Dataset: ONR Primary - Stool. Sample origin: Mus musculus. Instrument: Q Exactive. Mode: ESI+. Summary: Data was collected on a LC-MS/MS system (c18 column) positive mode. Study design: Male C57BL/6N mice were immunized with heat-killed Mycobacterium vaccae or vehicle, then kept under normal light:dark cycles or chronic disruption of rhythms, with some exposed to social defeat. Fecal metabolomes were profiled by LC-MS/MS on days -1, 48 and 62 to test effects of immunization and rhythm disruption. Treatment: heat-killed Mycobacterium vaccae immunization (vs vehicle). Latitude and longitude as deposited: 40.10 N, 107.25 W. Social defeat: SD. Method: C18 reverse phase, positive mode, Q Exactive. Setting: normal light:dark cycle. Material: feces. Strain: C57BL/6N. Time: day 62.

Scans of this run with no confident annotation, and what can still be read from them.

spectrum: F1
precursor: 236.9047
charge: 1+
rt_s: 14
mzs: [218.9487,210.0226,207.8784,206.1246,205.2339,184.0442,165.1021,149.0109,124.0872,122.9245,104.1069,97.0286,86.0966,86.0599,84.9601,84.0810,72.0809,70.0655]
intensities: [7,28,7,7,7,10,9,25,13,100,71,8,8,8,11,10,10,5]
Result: No annotation.

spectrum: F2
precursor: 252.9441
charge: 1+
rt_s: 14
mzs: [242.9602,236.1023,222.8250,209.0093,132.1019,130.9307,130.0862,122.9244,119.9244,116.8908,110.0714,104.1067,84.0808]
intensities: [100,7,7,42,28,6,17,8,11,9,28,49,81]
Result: No confident match or formula.

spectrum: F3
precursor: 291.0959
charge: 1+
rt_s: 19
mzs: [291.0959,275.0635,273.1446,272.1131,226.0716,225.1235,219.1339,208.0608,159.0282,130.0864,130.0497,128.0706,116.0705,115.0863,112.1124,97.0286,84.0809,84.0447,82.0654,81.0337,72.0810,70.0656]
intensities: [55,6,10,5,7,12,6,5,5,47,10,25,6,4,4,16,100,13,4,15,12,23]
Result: Low-mass fragments fit 130.0864 C6H12NO2+, 128.0706 C6H10NO2+, 84.0809 C5H10N+. Possible markers: 84.0809 (lysine or pipecolate immonium).

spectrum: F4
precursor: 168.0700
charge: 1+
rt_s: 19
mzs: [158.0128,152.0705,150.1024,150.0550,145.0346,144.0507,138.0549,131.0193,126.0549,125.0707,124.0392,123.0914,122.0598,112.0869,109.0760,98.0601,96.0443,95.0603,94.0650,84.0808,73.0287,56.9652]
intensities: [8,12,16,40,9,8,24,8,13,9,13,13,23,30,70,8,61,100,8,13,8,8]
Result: Low-mass fragments fit 123.0914 C7H11N2+, 109.0760 C6H9N2+, 95.0603 C5H7N2+.

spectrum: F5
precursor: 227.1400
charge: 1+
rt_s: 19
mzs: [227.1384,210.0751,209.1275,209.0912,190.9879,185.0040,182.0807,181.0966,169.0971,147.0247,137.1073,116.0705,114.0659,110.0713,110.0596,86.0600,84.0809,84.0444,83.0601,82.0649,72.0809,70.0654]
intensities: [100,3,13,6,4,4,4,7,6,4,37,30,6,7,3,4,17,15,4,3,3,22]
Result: C11H19N2O3+; most likely C11H18N2O3 as [M+H]+. No structure assigned. Likely class: Carboxylic acids and derivatives. (p = 0.76)

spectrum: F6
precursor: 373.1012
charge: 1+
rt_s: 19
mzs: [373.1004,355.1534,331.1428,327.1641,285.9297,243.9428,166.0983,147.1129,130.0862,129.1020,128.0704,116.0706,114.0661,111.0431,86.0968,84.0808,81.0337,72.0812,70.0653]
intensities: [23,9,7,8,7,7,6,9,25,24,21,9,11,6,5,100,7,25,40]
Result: Low-mass fragments fit 84.0808 C5H10N+, 72.0812 C4H10N+, 70.0653 C4H8N+. Possible markers: 84.0808 (lysine or pipecolate immonium), 70.0653 (proline immonium).

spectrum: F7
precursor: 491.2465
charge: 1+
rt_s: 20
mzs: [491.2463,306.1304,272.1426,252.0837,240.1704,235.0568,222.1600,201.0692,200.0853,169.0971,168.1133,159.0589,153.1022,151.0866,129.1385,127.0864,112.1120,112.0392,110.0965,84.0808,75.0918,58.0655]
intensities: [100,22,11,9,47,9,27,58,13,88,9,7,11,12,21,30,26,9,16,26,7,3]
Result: Formula candidates: C28H35N4O2S+, score 0.10. Low-mass fragments fit 169.0971 C8H13N2O2+, 112.1120 C7H14N+, 84.0808 C5H10N+. Possible markers: 84.0808 (lysine or pipecolate immonium).

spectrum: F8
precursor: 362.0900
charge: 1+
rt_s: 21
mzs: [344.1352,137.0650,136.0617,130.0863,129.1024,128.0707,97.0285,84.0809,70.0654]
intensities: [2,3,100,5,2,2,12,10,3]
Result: Low-mass fragments fit 136.0617 C5H6N5+, 97.0285 C5H5O2+, 84.0809 C5H10N+. Possible markers: 136.0617 (protonated adenine).

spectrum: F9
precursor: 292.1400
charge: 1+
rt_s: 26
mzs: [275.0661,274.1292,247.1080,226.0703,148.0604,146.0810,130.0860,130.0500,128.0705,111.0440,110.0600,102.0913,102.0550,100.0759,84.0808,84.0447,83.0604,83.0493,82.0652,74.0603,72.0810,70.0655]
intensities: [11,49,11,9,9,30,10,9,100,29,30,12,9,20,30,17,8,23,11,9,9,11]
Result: Formula candidates: C12H22NO7+, score 0.73; C13H18N5O3+, score 0.15; C13H26NO2S2+, score 0.12. Top candidate: [M+H]+ of C12H21NO7. If C12H22NO7+: fragment formulas: 274.1292 C12H20NO6+, 128.0705 C6H10NO2+. Neutral losses: H2O to 274.1292.

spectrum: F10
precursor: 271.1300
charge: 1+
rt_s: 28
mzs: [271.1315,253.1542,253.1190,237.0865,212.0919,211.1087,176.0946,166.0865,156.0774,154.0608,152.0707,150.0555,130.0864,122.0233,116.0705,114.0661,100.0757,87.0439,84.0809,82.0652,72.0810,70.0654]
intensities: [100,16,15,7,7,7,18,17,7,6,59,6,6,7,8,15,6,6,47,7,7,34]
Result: Neutral losses: H2O to 253.1190, C2H4O2 to 211.1087. Low-mass fragments fit 152.0707 C8H10NO2+, 84.0809 C5H10N+, 70.0654 C4H8N+. Possible markers: 84.0809 (lysine or pipecolate immonium), 70.0654 (proline immonium).

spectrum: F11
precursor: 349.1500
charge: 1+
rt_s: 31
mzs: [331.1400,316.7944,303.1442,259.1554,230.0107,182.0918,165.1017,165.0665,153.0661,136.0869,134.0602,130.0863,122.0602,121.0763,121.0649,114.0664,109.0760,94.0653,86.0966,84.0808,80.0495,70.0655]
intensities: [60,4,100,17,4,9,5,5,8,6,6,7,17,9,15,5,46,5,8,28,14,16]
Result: Fragments: 331.1400 C16H19N4O4+, 303.1442 C15H19N4O3+, 109.0760 C6H9N2+. Tentative composition C16H21N4O5+. (p = 0.54)

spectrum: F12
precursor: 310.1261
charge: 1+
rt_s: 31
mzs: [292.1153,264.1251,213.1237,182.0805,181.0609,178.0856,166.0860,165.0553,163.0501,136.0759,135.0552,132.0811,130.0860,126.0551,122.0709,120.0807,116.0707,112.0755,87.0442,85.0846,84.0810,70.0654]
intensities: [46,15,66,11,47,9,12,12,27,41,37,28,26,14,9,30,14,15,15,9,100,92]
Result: Neutral losses: H2O to 292.1153. Low-mass fragments fit 136.0759 C8H10NO+, 84.0810 C5H10N+, 70.0654 C4H8N+. Possible markers: 136.0759 (tyrosine immonium), 84.0810 (lysine or pipecolate immonium), 70.0654 (proline immonium).

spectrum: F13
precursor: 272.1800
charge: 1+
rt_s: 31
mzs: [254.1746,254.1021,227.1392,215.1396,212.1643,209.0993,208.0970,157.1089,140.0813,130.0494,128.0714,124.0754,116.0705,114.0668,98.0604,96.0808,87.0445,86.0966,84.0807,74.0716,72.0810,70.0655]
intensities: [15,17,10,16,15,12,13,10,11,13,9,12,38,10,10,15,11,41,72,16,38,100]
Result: Low-mass fragments fit 86.0966 C5H12N+, 84.0807 C5H10N+, 70.0655 C4H8N+. Possible markers: 86.0966 (leucine or isoleucine immonium), 84.0807 (lysine or pipecolate immonium), 70.0655 (proline immonium).

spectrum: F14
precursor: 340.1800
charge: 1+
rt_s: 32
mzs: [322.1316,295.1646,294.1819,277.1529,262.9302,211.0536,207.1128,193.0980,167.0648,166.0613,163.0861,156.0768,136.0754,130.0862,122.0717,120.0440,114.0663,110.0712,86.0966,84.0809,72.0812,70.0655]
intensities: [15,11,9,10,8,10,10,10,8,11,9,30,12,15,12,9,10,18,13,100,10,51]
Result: Formula candidates: C15H26N5O2S+, score 0.13. Low-mass fragments fit 156.0768 C6H10N3O2+, 84.0809 C5H10N+, 70.0655 C4H8N+. Possible markers: 84.0809 (lysine or pipecolate immonium), 70.0655 (proline immonium).

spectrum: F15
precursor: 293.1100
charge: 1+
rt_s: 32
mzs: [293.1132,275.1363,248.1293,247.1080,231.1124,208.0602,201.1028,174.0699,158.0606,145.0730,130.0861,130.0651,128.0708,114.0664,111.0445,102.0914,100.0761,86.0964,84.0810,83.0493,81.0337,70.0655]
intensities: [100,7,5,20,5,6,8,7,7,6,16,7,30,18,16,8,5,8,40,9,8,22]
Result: Low-mass fragments fit 128.0708 C6H10NO2+, 84.0810 C5H10N+, 70.0655 C4H8N+. Possible markers: 84.0810 (lysine or pipecolate immonium), 70.0655 (proline immonium).

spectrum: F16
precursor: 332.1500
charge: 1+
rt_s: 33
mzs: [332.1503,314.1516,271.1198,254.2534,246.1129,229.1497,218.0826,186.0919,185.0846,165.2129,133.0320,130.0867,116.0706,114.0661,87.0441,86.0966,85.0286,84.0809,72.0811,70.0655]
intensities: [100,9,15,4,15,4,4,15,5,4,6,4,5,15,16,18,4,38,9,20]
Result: Neutral losses: C6H10O4 to 186.0919. Low-mass fragments fit 86.0966 C5H12N+, 84.0809 C5H10N+, 70.0655 C4H8N+. Possible markers: 86.0966 (leucine or isoleucine immonium), 84.0809 (lysine or pipecolate immonium), 70.0655 (proline immonium).

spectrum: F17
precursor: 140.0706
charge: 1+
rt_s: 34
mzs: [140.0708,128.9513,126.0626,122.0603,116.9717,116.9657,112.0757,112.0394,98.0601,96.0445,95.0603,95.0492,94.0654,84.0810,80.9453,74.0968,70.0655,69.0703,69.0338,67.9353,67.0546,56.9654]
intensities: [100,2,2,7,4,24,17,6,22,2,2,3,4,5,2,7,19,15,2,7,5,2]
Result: The ion is C7H10NO2+. (p = 0.92)

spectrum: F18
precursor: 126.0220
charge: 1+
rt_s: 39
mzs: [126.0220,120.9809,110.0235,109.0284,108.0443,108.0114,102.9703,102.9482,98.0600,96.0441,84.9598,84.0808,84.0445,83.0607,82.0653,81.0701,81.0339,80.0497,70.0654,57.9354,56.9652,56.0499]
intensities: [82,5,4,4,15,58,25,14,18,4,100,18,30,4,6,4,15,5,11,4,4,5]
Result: The ion is C2H8NO3S+.

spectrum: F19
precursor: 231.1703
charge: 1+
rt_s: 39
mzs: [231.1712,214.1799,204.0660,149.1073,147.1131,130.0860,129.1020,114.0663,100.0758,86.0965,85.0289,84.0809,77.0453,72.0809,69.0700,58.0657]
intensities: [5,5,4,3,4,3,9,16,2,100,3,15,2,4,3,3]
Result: Tentatively H-Ile-Val-OH, CCC(C)C(N)C(=O)NC(C(=O)O)C(C)C or a related isomer (C11H22N2O3, [M+H]+). (p = 0.54).
Structure candidates for C11H22N2O3 [M+H]+, most likely first: H-Ile-Val-OH, CCC(C)C(N)C(=O)NC(C(=O)O)C(C)C: 49% | Leucylvaline, CC(C)CC(N)C(=O)NC(C(=O)O)C(C)C: 6% | other: 45%

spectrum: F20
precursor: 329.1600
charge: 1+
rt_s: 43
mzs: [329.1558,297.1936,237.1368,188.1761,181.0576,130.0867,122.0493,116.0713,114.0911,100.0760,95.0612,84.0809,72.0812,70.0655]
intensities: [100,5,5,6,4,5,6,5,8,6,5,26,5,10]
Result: Formula candidates: C17H21N4O3+, score 0.54. Top candidate: [M+H]+ of C17H20N4O3. If C17H21N4O3+: fragment formulas: 84.0809 C5H10N+, 70.0655 C4H8N+.

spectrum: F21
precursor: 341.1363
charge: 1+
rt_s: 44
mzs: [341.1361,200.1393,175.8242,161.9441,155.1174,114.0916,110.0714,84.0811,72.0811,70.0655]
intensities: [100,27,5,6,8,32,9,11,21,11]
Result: Low-mass fragments fit 114.0916 C6H12NO+, 72.0811 C4H10N+, 70.0655 C4H8N+. Possible markers: 70.0655 (proline immonium).

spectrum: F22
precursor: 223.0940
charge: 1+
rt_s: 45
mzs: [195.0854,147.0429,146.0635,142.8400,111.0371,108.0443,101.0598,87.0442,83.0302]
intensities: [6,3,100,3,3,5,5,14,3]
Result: Low-mass fragments fit 101.0598 C5H9O2+, 87.0442 C4H7O2+.
